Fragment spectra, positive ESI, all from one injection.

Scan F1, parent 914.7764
111.120  4.9%
135.119  10.6%
155.110  5.8%
178.169  12.1%
259.209  5.1%
269.195  5.4%
279.228  7.2%
600.502  5.9%
601.479  24.8%
601.534  19.2%
602.531  17.4%
603.512  17.8%
603.542  19.3%
613.464  9.1%
614.480  8.8% "C38H64NO5+"
615.468  15.8%
615.499  69.0% "C39H67O5+"
616.487  5.6%
617.512  100.0% "C39H69O5+"
618.503  11.4%
618.525  23.4% "C39H70O5+•"
619.517  7.9%
619.534  20.6%
771.596  5.2%
814.363  6.8%
879.738  7.8%
880.690  17.3%
897.728  8.3%
Call: Ion formula probably C57H104NO7+. tR 7.6 min. Collision energy 20.

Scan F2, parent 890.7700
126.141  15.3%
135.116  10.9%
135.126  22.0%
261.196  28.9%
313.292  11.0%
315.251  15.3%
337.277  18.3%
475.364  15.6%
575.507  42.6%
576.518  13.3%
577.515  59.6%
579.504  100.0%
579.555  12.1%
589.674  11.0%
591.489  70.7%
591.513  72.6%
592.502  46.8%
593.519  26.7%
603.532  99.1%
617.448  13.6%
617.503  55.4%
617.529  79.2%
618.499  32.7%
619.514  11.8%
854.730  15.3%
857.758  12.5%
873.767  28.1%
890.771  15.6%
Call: Ion formula probably C55H102NO7+. The selected precursor is its M+2 isotope peak. tR 7.6 min. Collision energy 20.

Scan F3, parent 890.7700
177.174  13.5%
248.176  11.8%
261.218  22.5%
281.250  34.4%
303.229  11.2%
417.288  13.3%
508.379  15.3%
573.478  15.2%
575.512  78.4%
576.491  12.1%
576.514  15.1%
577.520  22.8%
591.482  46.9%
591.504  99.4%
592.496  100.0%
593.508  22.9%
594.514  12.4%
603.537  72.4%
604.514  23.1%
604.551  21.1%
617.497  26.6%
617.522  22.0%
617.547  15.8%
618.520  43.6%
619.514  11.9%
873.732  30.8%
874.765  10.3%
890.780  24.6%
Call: Ion formula probably C55H102NO7+. Class: Glycerolipids. The selected precursor is its M+2 isotope peak. tR 7.6 min. Collision energy 20.

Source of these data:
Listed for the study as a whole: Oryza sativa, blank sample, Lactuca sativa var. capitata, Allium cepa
MS platform: Waters Xevo G2 Q-Tof
Sample metadata: tissue: caryopsis; cultivar: Koshihikari; organism: Oryza sativa
Dataset: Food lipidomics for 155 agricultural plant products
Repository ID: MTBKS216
